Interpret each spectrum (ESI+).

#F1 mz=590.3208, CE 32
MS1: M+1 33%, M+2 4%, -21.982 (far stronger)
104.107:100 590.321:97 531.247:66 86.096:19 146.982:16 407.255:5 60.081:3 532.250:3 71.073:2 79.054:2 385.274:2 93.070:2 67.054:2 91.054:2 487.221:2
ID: Tentatively the lipid LPC 22:6 (C30H50NO7P, [M+Na]+). Estimated probability 0.69. Retention 250 s.
Annotated peaks: 86.096 C5H12N+; 104.107 C5H14NO+; 146.982 C2H5NaO4P+; 531.247 C27H41NaO7P+ loss of C3H9N; 590.321 C30H50NNaO7P+ precursor

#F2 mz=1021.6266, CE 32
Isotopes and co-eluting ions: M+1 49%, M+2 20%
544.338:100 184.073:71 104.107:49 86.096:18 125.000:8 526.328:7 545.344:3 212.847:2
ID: Small ions: 104.107 C5H14NO+, 86.096 C5H12N+. Commonly read as 104.107 (choline), though other structures fit. No confident formula. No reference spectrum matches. Retention 263 s.

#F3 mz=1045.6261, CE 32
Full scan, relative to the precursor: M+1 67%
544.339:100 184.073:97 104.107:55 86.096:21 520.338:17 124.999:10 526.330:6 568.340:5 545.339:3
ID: Small ions: 104.107 C5H14NO+, 86.096 C5H12N+. Commonly read as 104.107 (choline), though other structures fit. No confident formula. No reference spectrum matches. Retention 262 s.

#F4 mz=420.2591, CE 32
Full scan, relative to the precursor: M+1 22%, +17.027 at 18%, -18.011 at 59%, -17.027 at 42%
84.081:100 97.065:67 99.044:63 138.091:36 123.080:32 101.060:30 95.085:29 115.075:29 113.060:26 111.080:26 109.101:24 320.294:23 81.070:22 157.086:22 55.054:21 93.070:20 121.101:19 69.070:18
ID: Tentative composition C20H38NO8+. Estimated probability 0.54. Retention 265 s.
Annotated peaks: 55.054 C4H7+; 69.070 C5H9+; 81.070 C6H9+; 93.070 C7H9+; 95.085 C7H11+; 97.065 C6H9O+; 99.044 C5H7O2+; 101.060 C5H9O2+; 109.101 C8H13+; 111.080 C7H11O+; 113.060 C6H9O2+; 115.075 C6H11O2+; 157.086 C8H13O3+

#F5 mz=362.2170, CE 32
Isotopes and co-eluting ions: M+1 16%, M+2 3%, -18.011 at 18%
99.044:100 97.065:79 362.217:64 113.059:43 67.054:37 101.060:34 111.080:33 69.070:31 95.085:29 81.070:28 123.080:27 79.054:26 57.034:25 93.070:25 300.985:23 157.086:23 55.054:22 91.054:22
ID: C17H32NO7+; most likely C17H28O7 as [M+NH4]+. No structure assigned. This scan alone may not settle the call. Estimated probability 0.78. Retention 264 s.
Annotated peaks: 55.054 C4H7+; 57.034 C3H5O+; 67.054 C5H7+; 69.070 C5H9+; 79.054 C6H7+; 81.070 C6H9+; 91.054 C7H7+; 93.070 C7H9+; 95.085 C7H11+; 97.065 C6H9O+; 99.044 C5H7O2+; 101.060 C5H9O2+; 111.080 C7H11O+; 113.059 C6H9O2+; 157.086 C8H13O3+; 362.217 C17H32NO7+ precursor

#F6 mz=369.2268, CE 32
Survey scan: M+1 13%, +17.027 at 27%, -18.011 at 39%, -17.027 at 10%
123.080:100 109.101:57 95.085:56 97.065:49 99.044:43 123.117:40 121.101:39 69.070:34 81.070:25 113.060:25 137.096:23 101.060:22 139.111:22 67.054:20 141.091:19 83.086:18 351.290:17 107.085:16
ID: C20H33O6+; most likely C20H32O6 as [M+H]+. No structure assigned. Estimated probability 0.80. Retention 243 s.
Annotated peaks: 67.054 C5H7+; 69.070 C5H9+; 81.070 C6H9+; 83.086 C6H11+; 95.085 C7H11+; 97.065 C6H9O+; 99.044 C5H7O2+; 101.060 C5H9O2+; 107.085 C8H11+; 109.101 C8H13+; 113.060 C6H9O2+; 137.096 C9H13O+; 139.111 C9H15O+; 141.091 C8H13O2+

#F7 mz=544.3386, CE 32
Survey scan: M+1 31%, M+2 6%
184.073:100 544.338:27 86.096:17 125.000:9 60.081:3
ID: Tentatively the lipid LPC 20:4 (C28H50NO7P, [M+H]+). Estimated probability 0.53. Retention 253 s.
Annotated peaks: 86.096 C5H12N+; 125.000 C2H6O4P+; 184.073 C5H15NO4P+; 544.338 C28H51NO7P+ precursor

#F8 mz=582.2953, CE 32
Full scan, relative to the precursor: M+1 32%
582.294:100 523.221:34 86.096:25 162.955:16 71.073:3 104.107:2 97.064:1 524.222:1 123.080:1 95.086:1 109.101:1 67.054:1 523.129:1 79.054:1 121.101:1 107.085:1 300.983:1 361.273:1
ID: C28H50KNO7P+; most likely C28H50NO7P as [M+K]+. No structure assigned. Estimated probability 0.72. Retention 248 s.
Annotated peaks: 86.096 C5H12N+; 97.064 C6H9O+; 104.107 C5H14NO+; 162.955 C2H5KO4P+; 523.221 C25H41KO7P+ loss of C3H9N; 582.294 C28H50KNO7P+ precursor

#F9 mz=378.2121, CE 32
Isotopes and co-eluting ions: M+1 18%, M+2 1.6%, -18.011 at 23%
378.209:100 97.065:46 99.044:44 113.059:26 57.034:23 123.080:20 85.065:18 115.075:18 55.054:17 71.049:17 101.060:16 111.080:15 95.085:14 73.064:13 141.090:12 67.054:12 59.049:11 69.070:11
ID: C17H32NO8+; most likely C17H28O8 as [M+NH4]+. No structure assigned. This scan alone may not settle the call. Estimated probability 0.76. Retention 266 s.
Annotated peaks: 55.054 C4H7+; 57.034 C3H5O+; 59.049 C3H7O+; 67.054 C5H7+; 69.070 C5H9+; 71.049 C4H7O+; 73.064 C4H9O+; 85.065 C5H9O+; 95.085 C7H11+; 97.065 C6H9O+; 99.044 C5H7O2+; 101.060 C5H9O2+; 111.080 C7H11O+; 113.059 C6H9O2+; 115.075 C6H11O2+; 141.090 C8H13O2+; 378.209 C17H32NO8+ precursor

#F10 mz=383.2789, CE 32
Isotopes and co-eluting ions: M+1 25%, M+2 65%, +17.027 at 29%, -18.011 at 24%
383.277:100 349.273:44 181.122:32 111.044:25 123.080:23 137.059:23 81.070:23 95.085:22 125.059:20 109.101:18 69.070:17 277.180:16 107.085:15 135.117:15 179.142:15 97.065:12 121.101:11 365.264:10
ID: C22H39O5+; most likely C22H38O5 as [M+H]+. No structure assigned. Estimated probability 0.84. Retention 252 s.
Annotated peaks: 69.070 C5H9+; 81.070 C6H9+; 95.085 C7H11+; 97.065 C6H9O+; 107.085 C8H11+; 109.101 C8H13+; 111.044 C6H7O2+; 125.059 C7H9O2+; 135.117 C10H15+; 137.059 C8H9O2+; 179.142 C12H19O+; 181.122 C11H17O2+; 383.277 C22H39O5+ precursor

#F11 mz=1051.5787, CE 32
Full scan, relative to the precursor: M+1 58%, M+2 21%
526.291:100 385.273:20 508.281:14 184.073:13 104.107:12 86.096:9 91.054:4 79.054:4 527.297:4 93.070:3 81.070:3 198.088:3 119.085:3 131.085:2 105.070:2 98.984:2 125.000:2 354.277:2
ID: Tentative composition C54H89N2O14P2+. Retention 257 s.

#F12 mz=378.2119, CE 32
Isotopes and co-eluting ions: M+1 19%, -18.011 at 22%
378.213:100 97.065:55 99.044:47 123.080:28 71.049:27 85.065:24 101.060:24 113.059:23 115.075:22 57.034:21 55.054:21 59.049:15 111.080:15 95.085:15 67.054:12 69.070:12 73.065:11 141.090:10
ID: Ion formula C17H32NO8+; adduct and structure open. This scan alone may not settle the call. Estimated probability 0.92. Retention 258 s.
Annotated peaks: 55.054 C4H7+; 57.034 C3H5O+; 59.049 C3H7O+; 67.054 C5H7+; 69.070 C5H9+; 71.049 C4H7O+; 73.065 C4H9O+; 85.065 C5H9O+; 95.085 C7H11+; 97.065 C6H9O+; 99.044 C5H7O2+; 101.060 C5H9O2+; 111.080 C7H11O+; 113.059 C6H9O2+; 115.075 C6H11O2+; 141.090 C8H13O2+; 378.213 C17H32NO8+ precursor

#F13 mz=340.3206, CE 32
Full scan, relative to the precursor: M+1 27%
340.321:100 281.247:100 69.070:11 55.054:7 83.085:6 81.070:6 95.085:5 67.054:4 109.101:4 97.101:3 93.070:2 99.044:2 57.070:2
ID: Probably FA 16:1 ester of choline, C21H42NO2, as [M]+. Estimated probability 0.78. Retention 258 s.
Annotated peaks: 55.054 C4H7+; 67.054 C5H7+; 69.070 C5H9+; 81.070 C6H9+; 83.085 C6H11+; 95.085 C7H11+; 281.247 C18H33O2+ loss of C3H9N; 340.321 C21H42NO2+ precursor

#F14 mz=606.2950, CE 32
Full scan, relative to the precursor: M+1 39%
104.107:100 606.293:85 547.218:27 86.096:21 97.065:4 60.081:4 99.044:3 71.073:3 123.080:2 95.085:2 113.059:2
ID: Probably LPC 22:6, C30H50NO7P, as [M+K]+. Another ion of the same compound would help confirm this. Estimated probability 0.78. Retention 249 s.
Annotated peaks: 86.096 C5H12N+; 104.107 C5H14NO+; 547.218 C27H41KO7P+ loss of C3H9N; 606.293 C30H50KNO7P+ precursor

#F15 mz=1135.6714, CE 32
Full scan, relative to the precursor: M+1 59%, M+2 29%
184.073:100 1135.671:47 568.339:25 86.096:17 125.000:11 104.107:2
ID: Tentative composition C60H101N2O14P2+. Estimated probability 0.69. Retention 243 s.
Annotated peaks: 86.096 C5H12N+; 125.000 C2H6O4P+; 184.073 C5H15NO4P+; 1135.671 C60H101N2O14P2+ precursor

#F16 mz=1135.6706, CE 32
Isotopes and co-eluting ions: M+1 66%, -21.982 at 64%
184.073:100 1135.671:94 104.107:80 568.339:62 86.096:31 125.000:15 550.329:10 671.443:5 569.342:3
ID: Tentative composition C60H101N2O14P2+. Estimated probability 0.81. Retention 251 s.
Annotated peaks: 86.096 C5H12N+; 104.107 C5H14NO+; 125.000 C2H6O4P+; 184.073 C5H15NO4P+; 1135.671 C60H101N2O14P2+ precursor

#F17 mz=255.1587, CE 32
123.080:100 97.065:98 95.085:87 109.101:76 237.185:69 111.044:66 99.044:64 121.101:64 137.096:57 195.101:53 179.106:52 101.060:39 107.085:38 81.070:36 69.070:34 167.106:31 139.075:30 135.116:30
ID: C14H23O4+; most likely C14H22O4 as [M+H]+. No structure assigned. Estimated probability 0.77. The spectrum may be mixed. Retention 254 s.
Annotated peaks: 69.070 C5H9+; 81.070 C6H9+; 95.085 C7H11+; 97.065 C6H9O+; 99.044 C5H7O2+; 101.060 C5H9O2+; 107.085 C8H11+; 109.101 C8H13+; 111.044 C6H7O2+; 135.116 C10H15+; 137.096 C9H13O+; 139.075 C8H11O2+; 167.106 C10H15O2+ loss of C4H8O2; 179.106 C11H15O2+ loss of C3H8O2; 195.101 C11H15O3+ loss of C3H8O

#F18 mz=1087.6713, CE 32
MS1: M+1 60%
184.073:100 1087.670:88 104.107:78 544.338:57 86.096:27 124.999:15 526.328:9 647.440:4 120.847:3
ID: Tentative composition C56H101N2O14P2+. Estimated probability 0.59. Retention 264 s.
Annotated peaks: 86.096 C5H12N+; 104.107 C5H14NO+; 124.999 C2H6O4P+; 184.073 C5H15NO4P+; 1087.670 C56H101N2O14P2+ precursor

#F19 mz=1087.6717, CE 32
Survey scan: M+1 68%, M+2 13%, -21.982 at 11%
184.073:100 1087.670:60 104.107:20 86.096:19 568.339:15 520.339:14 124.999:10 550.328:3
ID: Tentative composition C56H101N2O14P2+. Estimated probability 0.59. Retention 256 s.
Annotated peaks: 86.096 C5H12N+; 104.107 C5H14NO+; 124.999 C2H6O4P+; 184.073 C5H15NO4P+; 1087.670 C56H101N2O14P2+ precursor

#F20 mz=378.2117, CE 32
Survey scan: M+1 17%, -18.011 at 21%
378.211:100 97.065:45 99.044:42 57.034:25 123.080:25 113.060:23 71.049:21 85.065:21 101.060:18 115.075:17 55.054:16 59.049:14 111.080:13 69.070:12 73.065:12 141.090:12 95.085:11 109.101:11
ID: Ion formula C17H32NO8+; adduct and structure open. This scan alone may not settle the call. Estimated probability 0.92. Retention 249 s.
Annotated peaks: 55.054 C4H7+; 57.034 C3H5O+; 59.049 C3H7O+; 69.070 C5H9+; 71.049 C4H7O+; 73.065 C4H9O+; 85.065 C5H9O+; 95.085 C7H11+; 97.065 C6H9O+; 99.044 C5H7O2+; 101.060 C5H9O2+; 109.101 C8H13+; 111.080 C7H11O+; 113.060 C6H9O2+; 115.075 C6H11O2+; 141.090 C8H13O2+; 378.211 C17H32NO8+ precursor

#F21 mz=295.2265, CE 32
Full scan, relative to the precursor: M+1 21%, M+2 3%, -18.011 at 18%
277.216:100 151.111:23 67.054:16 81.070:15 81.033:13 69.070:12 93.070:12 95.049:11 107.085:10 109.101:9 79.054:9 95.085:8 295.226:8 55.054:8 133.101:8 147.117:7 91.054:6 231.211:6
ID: Tentatively the lipid FA 18:3;O (C18H30O3, [M+H]+). Estimated probability 0.56. Retention 248 s.
Annotated peaks: 55.054 C4H7+; 67.054 C5H7+; 69.070 C5H9+; 79.054 C6H7+; 81.033 C5H5O+; 81.070 C6H9+; 91.054 C7H7+; 93.070 C7H9+; 95.049 C6H7O+; 95.085 C7H11+; 107.085 C8H11+; 109.101 C8H13+; 133.101 C10H13+; 147.117 C11H15+; 151.111 C10H15O+; 231.211 C17H27+ loss of CH2O2 + H2O; 277.216 C18H29O2+ loss of H2O; 295.226 C18H31O3+ precursor

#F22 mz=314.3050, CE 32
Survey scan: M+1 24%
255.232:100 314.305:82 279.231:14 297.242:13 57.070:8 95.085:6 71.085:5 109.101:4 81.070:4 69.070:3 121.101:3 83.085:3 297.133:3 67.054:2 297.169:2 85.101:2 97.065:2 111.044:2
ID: Tentatively trimethyl(2-tetradecanoyloxyethyl)azanium, CCCCCCCCCCCCCC(=O)OCC[N+](C)(C)C or a related isomer (C19H40NO2, [M]+). Estimated probability 0.51. Retention 251 s.
Chance of each structure for C19H40NO2 [M]+: trimethyl(2-tetradecanoyloxyethyl)azanium, CCCCCCCCCCCCCC(=O)OCC[N+](C)(C)C (51%); none of these (49%)
Annotated peaks: 57.070 C4H9+; 71.085 C5H11+; 95.085 C7H11+; 109.101 C8H13+; 255.232 C16H31O2+ loss of C3H9N; 314.305 C19H40NO2+ precursor

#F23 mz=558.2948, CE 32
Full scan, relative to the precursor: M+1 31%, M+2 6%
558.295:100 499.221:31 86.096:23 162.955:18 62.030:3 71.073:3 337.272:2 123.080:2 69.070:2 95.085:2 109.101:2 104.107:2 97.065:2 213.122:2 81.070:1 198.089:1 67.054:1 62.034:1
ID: C26H50KNO7P+; most likely C26H50NO7P as [M+K]+. No structure assigned. Estimated probability 0.72. Retention 253 s.
Annotated peaks: 69.070 C5H9+; 81.070 C6H9+; 86.096 C5H12N+; 95.085 C7H11+; 97.065 C6H9O+; 104.107 C5H14NO+; 109.101 C8H13+; 162.955 C2H5KO4P+; 337.272 C21H37O3+; 499.221 C23H41KO7P+ loss of C3H9N; 558.295 C26H50KNO7P+ precursor

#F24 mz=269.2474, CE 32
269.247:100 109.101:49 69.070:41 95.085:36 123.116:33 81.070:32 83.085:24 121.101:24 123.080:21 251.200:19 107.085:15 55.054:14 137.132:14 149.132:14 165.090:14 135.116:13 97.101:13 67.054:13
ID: C17H33O2+; most likely C17H32O2 as [M+H]+. No structure assigned. Estimated probability 0.83. The spectrum may be mixed. Retention 263 s.
Chance of each structure for C17H32O2 [M+H]+: CC(O)CC1C(C)(O)CCC2C(C)(C)CCCC21C (16%); none of these (84%)
Annotated peaks: 55.054 C4H7+; 67.054 C5H7+; 69.070 C5H9+; 81.070 C6H9+; 83.085 C6H11+; 95.085 C7H11+; 97.101 C7H13+; 107.085 C8H11+; 109.101 C8H13+; 135.116 C10H15+; 137.132 C10H17+; 269.247 C17H33O2+ precursor

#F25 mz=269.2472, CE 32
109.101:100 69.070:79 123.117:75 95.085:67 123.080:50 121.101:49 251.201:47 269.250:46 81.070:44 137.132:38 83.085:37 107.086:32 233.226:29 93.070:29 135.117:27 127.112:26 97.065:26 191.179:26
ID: C17H33O2+; most likely C17H32O2 as [M+H]+. No structure assigned. Estimated probability 0.83. The spectrum may be mixed. Retention 255 s.
Chance of each structure for C17H32O2 [M+H]+: CC(O)CC1C(C)(O)CCC2C(C)(C)CCCC21C (16%); none of these (84%)
Annotated peaks: 69.070 C5H9+; 81.070 C6H9+; 83.085 C6H11+; 93.070 C7H9+; 95.085 C7H11+; 97.065 C6H9O+; 107.086 C8H11+; 109.101 C8H13+; 127.112 C8H15O+; 135.117 C10H15+; 137.132 C10H17+; 191.179 C14H23+ loss of C3H10O2; 233.226 C17H29+ loss of 2 H2O

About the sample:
Species: Mus musculus
Instrument: Thermo Q Exactive HF hybrid Orbitrap
Medium: standard chow diet
Material: liver
Study: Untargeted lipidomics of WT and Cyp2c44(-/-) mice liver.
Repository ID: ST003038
